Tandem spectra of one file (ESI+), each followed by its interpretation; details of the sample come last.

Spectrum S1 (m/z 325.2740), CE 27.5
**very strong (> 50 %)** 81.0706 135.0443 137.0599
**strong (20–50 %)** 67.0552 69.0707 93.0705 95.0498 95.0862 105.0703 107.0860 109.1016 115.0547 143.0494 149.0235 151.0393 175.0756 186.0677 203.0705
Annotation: Likely formula C20H36O3 ([M+H]+, ion C20H37O3+).
Peak assignments: 137.0599 = C8H9O2+; 115.0547 = C9H7+; 109.1016 = C8H13+; 107.0860 = C8H11+; 105.0703 = C8H9+; 95.0862 = C7H11+; 95.0498 = C6H7O+; 93.0705 = C7H9+; 81.0706 = C6H9+; 69.0707 = C5H9+; 67.0552 = C5H7+

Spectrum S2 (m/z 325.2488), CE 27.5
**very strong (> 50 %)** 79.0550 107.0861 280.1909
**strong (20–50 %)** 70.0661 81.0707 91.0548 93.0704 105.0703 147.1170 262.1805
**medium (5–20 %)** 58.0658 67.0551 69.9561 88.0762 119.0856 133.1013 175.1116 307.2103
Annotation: Best ion formula, uncertain: C18H33N2O3+.
Peak assignments: 280.1909 = C16H26NO3+ (loss of C2H7N); 262.1805 = C16H24NO2+ (loss of C2H9NO); 175.1116 = C12H15O+; 147.1170 = C11H15+; 133.1013 = C10H13+; 119.0856 = C9H11+; 107.0861 = C8H11+; 105.0703 = C8H9+; 93.0704 = C7H9+; 91.0548 = C7H7+; 88.0762 = C4H10NO+; 81.0707 = C6H9+; 79.0550 = C6H7+; 70.0661 = C4H8N+; 67.0551 = C5H7+; 58.0658 = C3H8N+

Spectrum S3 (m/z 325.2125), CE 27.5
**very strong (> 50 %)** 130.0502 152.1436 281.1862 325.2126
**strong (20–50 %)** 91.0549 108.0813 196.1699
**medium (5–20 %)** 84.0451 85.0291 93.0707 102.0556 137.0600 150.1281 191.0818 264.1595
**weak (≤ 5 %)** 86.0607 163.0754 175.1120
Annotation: Mass differences fit C5H7NO3 to 196.1699. By mass alone: 152.1436 C10H18N+, 150.1281 C10H16N+, 130.0502 C5H8NO3+, 108.0813 C7H10N+, 102.0556 C4H8NO2+, 93.0707 C7H9+, 91.0549 C7H7+, 85.0291 C4H5O2+, 84.0451 C4H6NO+.

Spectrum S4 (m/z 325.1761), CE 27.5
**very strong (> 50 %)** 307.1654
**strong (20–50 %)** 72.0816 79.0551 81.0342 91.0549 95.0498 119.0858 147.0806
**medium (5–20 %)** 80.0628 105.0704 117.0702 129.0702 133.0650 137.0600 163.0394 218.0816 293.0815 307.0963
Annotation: Best ion formula, uncertain: C16H25N2O5+.
Peak assignments: 307.1654 = C16H23N2O4+ (loss of H2O); 163.0394 = C9H7O3+; 147.0806 = C10H11O+; 137.0600 = C8H9O2+; 133.0650 = C9H9O+; 129.0702 = C10H9+; 119.0858 = C9H11+; 117.0702 = C9H9+; 105.0704 = C8H9+; 95.0498 = C6H7O+; 91.0549 = C7H7+; 81.0342 = C5H5O+; 79.0551 = C6H7+; 72.0816 = C4H10N+

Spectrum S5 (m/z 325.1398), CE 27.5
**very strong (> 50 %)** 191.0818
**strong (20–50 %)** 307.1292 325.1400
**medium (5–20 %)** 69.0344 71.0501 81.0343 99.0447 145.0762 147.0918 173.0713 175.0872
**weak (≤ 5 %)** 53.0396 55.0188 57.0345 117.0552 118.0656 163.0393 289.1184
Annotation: [M+H]+ of C15H20N2O6, probably Quinoxalinedione + 2Methyl +, Cc1cc2[nH]c(=O)c(=O)n(CC(O)C(O)C(O)CO)c2cc1C.
Peak assignments: 325.1400 = C15H21N2O6+ (precursor); 307.1292 = C15H19N2O5+ (loss of H2O); 191.0818 = C10H11N2O2+ from *n1c(=O)c(=O)[nH]c2cc(C)c(C)cc21; 175.0872 = C10H11N2O+; 173.0713 = C10H9N2O+; 147.0918 = C9H11N2+; 145.0762 = C9H9N2+; 118.0656 = C8H8N+; 99.0447 = C5H7O2+; 81.0343 = C5H5O+; 71.0501 = C4H7O+; 69.0344 = C4H5O+
Structure candidates for C15H20N2O6 [M+H]+, most likely first: Quinoxalinedione + 2Methyl +, Cc1cc2[nH]c(=O)c(=O)n(CC(O)C(O)C(O)CO)c2cc1C (84%); other (16%)

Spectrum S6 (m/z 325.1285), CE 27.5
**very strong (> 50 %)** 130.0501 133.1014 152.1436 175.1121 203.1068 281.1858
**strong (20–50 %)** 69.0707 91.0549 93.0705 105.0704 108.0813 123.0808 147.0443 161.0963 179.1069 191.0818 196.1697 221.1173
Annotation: Best ion formula, uncertain: C16H21O7+.
Peak assignments: 221.1173 = C13H17O3+; 203.1068 = C13H15O2+; 179.1069 = C11H15O2+; 175.1121 = C12H15O+; 161.0963 = C11H13O+; 147.0443 = C9H7O2+; 133.1014 = C10H13+; 123.0808 = C8H11O+; 105.0704 = C8H9+; 93.0705 = C7H9+; 91.0549 = C7H7+; 69.0707 = C5H9+

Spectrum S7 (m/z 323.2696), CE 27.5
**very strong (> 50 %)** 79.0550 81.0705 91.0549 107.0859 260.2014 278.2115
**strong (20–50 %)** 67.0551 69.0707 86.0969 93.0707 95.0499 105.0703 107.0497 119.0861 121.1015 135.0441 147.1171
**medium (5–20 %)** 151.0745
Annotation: Best ion formula, uncertain: C19H35N2O2+.
Peak assignments: 278.2115 = C17H28NO2+ (loss of C2H7N); 260.2014 = C17H26NO+ (loss of C2H9NO); 147.1171 = C11H15+; 135.0441 = C8H7O2+; 121.1015 = C9H13+; 119.0861 = C9H11+; 107.0859 = C8H11+; 107.0497 = C7H7O+; 105.0703 = C8H9+; 95.0499 = C6H7O+; 93.0707 = C7H9+; 91.0549 = C7H7+; 86.0969 = C5H12N+; 81.0705 = C6H9+; 79.0550 = C6H7+; 69.0707 = C5H9+; 67.0551 = C5H7+

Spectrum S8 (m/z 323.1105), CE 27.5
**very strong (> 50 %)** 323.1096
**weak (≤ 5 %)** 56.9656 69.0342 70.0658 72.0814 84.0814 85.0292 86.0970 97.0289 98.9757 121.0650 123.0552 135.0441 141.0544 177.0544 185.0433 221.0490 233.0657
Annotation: Candidate ion formulas, none certain: C12H15N6O5+ (score 0.12, explains 72%). By mass alone: 123.0552 C6H7N2O+, 121.0650 C8H9O+, 97.0289 C5H5O2+, 86.0970 C5H12N+, 85.0292 C4H5O2+, 84.0814 C5H10N+, 72.0814 C4H10N+, 70.0658 C4H8N+.

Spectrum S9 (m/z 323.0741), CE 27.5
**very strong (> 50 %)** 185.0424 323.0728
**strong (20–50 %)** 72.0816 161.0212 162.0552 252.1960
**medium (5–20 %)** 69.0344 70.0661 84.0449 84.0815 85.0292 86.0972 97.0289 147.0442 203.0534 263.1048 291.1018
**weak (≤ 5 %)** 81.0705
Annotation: Mass differences fit C6H10O5 to 161.0212. By mass alone: 97.0289 C5H5O2+, 84.0815 C5H10N+, 84.0449 C4H6NO+, 81.0705 C6H9+.

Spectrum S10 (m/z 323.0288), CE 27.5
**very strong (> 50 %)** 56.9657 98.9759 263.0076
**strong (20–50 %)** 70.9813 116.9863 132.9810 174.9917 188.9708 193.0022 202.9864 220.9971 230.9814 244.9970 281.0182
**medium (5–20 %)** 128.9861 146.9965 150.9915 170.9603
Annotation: Probably not a sample metabolite as such: calcium adduct ion, CaC9H15O10+.

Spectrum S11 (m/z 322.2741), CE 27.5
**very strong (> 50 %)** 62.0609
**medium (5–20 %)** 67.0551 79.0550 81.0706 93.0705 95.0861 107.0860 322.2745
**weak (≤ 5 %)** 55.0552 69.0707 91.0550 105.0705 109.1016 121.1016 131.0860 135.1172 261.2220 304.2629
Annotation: A weak lead: NAE 18:3, C20H35NO2, [M+H]+.
Peak assignments: 322.2745 = C20H36NO2+ (precursor); 261.2220 = C18H29O+ (loss of C2H7NO); 121.1016 = C9H13+; 109.1016 = C8H13+; 107.0860 = C8H11+; 95.0861 = C7H11+; 93.0705 = C7H9+; 81.0706 = C6H9+; 79.0550 = C6H7+; 69.0707 = C5H9+; 67.0551 = C5H7+; 62.0609 = C2H8NO+

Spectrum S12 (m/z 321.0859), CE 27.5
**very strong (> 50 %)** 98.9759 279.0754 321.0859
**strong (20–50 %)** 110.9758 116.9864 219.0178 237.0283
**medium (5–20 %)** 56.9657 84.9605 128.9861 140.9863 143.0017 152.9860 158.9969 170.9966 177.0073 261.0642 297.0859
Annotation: Probably not a sample metabolite as such: calcium adduct ion, CaC11H21O8+.

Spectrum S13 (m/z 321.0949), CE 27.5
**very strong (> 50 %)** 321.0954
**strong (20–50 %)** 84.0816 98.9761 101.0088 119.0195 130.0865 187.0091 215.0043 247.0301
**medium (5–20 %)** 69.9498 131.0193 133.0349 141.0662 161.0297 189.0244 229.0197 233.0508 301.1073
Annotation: By mass alone: 141.0662 C6H9N2O2+, 130.0865 C6H12NO2+.

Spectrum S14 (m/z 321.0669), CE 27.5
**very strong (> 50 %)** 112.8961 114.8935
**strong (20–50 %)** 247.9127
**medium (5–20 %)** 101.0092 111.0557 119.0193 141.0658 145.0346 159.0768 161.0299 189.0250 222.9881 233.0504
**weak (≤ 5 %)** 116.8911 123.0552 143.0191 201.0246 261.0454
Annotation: By mass alone: 141.0658 C6H9N2O2+, 111.0557 C5H7N2O+.

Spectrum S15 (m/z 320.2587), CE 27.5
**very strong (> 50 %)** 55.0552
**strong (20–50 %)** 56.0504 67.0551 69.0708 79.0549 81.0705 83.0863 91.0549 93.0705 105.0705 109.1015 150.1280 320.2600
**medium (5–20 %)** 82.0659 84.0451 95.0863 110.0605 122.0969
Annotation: Likely formula C20H33NO2 ([M+H]+, ion C20H34NO2+).
Peak assignments: 320.2600 = C20H34NO2+ (precursor); 150.1280 = C10H16N+; 122.0969 = C8H12N+; 110.0605 = C6H8NO+; 109.1015 = C8H13+; 105.0705 = C8H9+; 95.0863 = C7H11+; 93.0705 = C7H9+; 91.0549 = C7H7+; 84.0451 = C4H6NO+; 83.0863 = C6H11+; 82.0659 = C5H8N+; 81.0705 = C6H9+; 79.0549 = C6H7+; 69.0708 = C5H9+; 67.0551 = C5H7+; 56.0504 = C3H6N+; 55.0552 = C4H7+

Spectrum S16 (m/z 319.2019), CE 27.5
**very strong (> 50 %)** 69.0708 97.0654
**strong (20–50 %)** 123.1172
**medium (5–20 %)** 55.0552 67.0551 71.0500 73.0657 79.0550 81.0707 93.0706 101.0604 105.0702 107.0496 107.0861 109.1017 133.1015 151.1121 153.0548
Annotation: Likely formula C18H26N2O3 ([M+H]+, ion C18H27N2O3+).
Peak assignments: 153.0548 = C8H9O3+; 151.1121 = C10H15O+; 133.1015 = C10H13+; 123.1172 = C9H15+; 109.1017 = C8H13+; 107.0861 = C8H11+; 107.0496 = C7H7O+; 105.0702 = C8H9+; 101.0604 = C5H9O2+; 97.0654 = C6H9O+; 93.0706 = C7H9+; 81.0707 = C6H9+; 79.0550 = C6H7+; 73.0657 = C4H9O+; 71.0500 = C4H7O+; 69.0708 = C5H9+; 67.0551 = C5H7+; 55.0552 = C4H7+

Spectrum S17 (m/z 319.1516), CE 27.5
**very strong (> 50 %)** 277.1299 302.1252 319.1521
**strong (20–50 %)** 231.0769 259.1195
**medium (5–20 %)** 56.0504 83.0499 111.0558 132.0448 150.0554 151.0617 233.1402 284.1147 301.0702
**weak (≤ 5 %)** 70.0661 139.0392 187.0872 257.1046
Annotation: Candidate ion formulas, none certain: C14H19N6O3+ (score 0.83, explains 89%). Top candidate: [M+H]+ of C14H18N6O3. Assuming C14H19N6O3+: assigned ions: 302.1252 C14H16N5O3+, 284.1147 C14H14N5O2+, 277.1299 C13H17N4O3+, 259.1195 C13H15N4O2+, 257.1046 C13H13N4O2+, 233.1402 C12H17N4O+, 231.0769 C12H11N2O3+, 187.0872 C11H11N2O+, 151.0617 C6H7N4O+, 150.0554 C8H8NO2+, 139.0392 C7H7O3+, 132.0448 C8H6NO+, 111.0558 C5H7N2O+, 83.0499 C5H7O+, 70.0661 C4H8N+, 56.0504 C3H6N+. Mass differences fit NH3 to 302.1252.

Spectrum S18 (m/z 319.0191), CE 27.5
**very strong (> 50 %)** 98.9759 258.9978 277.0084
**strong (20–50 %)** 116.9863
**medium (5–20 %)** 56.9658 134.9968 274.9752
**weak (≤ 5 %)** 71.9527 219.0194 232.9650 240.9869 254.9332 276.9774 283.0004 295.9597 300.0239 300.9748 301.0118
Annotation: Probably not a sample metabolite as such: calcium adduct ion, CaC13H13NO4S+.

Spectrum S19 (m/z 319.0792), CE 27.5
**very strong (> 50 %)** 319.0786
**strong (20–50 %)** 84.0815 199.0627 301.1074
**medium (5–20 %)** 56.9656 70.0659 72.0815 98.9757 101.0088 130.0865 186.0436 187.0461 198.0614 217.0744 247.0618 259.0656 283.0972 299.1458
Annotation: By mass alone: 130.0865 C6H12NO2+, 84.0815 C5H10N+, 72.0815 C4H10N+.

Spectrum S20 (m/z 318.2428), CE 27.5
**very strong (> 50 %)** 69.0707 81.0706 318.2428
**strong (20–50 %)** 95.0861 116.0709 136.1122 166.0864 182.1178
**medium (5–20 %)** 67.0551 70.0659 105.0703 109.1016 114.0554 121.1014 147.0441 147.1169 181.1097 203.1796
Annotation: Likely formula C20H31NO2 ([M+H]+, ion C20H32NO2+).
Peak assignments: 318.2428 = C20H32NO2+ (precursor); 203.1796 = C15H23+; 182.1178 = C10H16NO2+; 181.1097 = C10H15NO2+•; 166.0864 = C9H12NO2+; 147.1169 = C11H15+; 147.0441 = C9H7O2+; 136.1122 = C9H14N+; 121.1014 = C9H13+; 116.0709 = C5H10NO2+; 114.0554 = C5H8NO2+; 109.1016 = C8H13+; 105.0703 = C8H9+; 95.0861 = C7H11+; 81.0706 = C6H9+; 70.0659 = C4H8N+; 69.0707 = C5H9+; 67.0551 = C5H7+

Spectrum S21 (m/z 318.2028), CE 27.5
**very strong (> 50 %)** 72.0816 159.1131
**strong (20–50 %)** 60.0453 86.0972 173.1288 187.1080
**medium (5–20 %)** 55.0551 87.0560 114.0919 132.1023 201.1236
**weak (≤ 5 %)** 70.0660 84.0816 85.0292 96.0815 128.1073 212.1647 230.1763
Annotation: [M+H]+ of C14H27N3O5; a weak lead is Ser-Val-Leu, CC(C)CC(NC(=O)C(NC(=O)C(N)CO)C(C)C)C(=O)O or something close to it. Likely class: Carboxylic acids and derivatives.
Peak assignments: 201.1236 = C9H17N2O3+; 187.1080 = C8H15N2O3+; 173.1288 = C8H17N2O2+; 159.1131 = C7H15N2O2+; 132.1023 = C6H14NO2+; 114.0919 = C6H12NO+; 87.0560 = C3H7N2O+; 86.0972 = C5H12N+; 72.0816 = C4H10N+; 60.0453 = C2H6NO+; 55.0551 = C4H7+
Structure candidates for C14H27N3O5 [M+H]+, most likely first: Ser-Val-Ile, CCC(C)C(NC(=O)C(NC(=O)C(N)CO)C(C)C)C(=O)O (20%); Ser-Val-Leu, CC(C)CC(NC(=O)C(NC(=O)C(N)CO)C(C)C)C(=O)O (15%); Ser-Leu-Val, CC(C)CC(NC(=O)C(N)CO)C(=O)NC(C(=O)O)C(C)C (7%); other (58%)

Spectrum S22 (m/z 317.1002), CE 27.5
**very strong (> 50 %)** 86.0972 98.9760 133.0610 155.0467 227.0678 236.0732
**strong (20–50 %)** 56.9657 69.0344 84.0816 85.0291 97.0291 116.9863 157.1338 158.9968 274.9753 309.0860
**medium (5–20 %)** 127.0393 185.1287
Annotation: Mass differences fit C6H10O5 to 155.0467. By mass alone: 157.1338 C8H17N2O+, 127.0393 C6H7O3+, 97.0291 C5H5O2+, 86.0972 C5H12N+, 85.0291 C4H5O2+, 84.0816 C5H10N+.

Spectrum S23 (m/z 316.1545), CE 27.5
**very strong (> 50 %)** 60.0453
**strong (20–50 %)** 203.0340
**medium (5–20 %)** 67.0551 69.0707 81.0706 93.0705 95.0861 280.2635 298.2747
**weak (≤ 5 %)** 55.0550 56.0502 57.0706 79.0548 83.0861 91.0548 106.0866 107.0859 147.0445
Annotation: Best ion formula, uncertain: C18H22NO4+.
Peak assignments: 203.0340 = C11H7O4+; 95.0861 = C7H11+; 93.0705 = C7H9+; 83.0861 = C6H11+; 81.0706 = C6H9+; 69.0707 = C5H9+; 67.0551 = C5H7+; 60.0453 = C2H6NO+; 57.0706 = C4H9+; 56.0502 = C3H6N+; 55.0550 = C4H7+

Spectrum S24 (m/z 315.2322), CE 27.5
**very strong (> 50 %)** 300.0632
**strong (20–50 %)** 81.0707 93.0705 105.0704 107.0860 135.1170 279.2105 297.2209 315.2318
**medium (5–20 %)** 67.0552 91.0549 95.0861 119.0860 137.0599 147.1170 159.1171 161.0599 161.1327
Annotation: Ion formula C21H31O2+; adduct and structure open. Likely class: Steroids and steroid derivatives.
Peak assignments: 315.2318 = C21H31O2+ (precursor); 279.2105 = C21H27+ (loss of 2 H2O); 161.1327 = C12H17+; 161.0599 = C10H9O2+; 159.1171 = C12H15+; 147.1170 = C11H15+; 137.0599 = C8H9O2+; 135.1170 = C10H15+; 119.0860 = C9H11+; 107.0860 = C8H11+; 105.0704 = C8H9+; 95.0861 = C7H11+; 93.0705 = C7H9+; 91.0549 = C7H7+; 81.0707 = C6H9+; 67.0552 = C5H7+
Structure candidates, most likely first: Alfaxalone, CC(=O)C1CCC2C3CCC4CC(O)CCC4(C)C3C(=O)CC12C as [M+H-H2O]+ (27%); 21-Hydroxypregnenolone, CC12CCC(O)CC1=CCC1C2CCC2(C)C(C(=O)CO)CCC12 as [M+H-H2O]+ (16%); C#CCC12CCC3C(CCC4CC(O)CCC43C)C1CCC2=O as [M+H]+ (13%); 17-alpha-Pregn-5-en-20-yne-3-beta,17-beta-diol, C#CC1(O)CCC2C3CC=C4CC(O)CCC4(C)C3CCC21C as [M+H]+ (8%); other (36%)

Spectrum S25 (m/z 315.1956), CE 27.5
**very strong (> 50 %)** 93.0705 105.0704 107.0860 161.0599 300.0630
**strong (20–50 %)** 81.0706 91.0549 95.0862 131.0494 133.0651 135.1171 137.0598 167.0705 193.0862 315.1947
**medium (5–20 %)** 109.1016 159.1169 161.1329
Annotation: Ion formula C20H27O3+; adduct and structure open.
Peak assignments: 315.1947 = C20H27O3+ (precursor); 193.0862 = C11H13O3+; 167.0705 = C9H11O3+; 161.1329 = C12H17+; 161.0599 = C10H9O2+; 159.1169 = C12H15+; 137.0598 = C8H9O2+; 135.1171 = C10H15+; 133.0651 = C9H9O+; 131.0494 = C9H7O+; 109.1016 = C8H13+; 107.0860 = C8H11+; 105.0704 = C8H9+; 95.0862 = C7H11+; 93.0705 = C7H9+; 91.0549 = C7H7+; 81.0706 = C6H9+
Structure candidates for C20H28O4 [M+H-H2O]+, most likely first: COc1cc(C=CCO)ccc1OCC=C(C)CC=CC(C)(C)O (27%); C=C(C)C(O)CCC(C)=CCOc1ccc(C=CCO)cc1OC (5%); other (68%)

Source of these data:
Organism listed for the study: Zanthoxylum armatum
Instrument: Q Exactive
Study: Reference metabolome of Zanthoxylum armatum, several tissues, redundant spectra removed
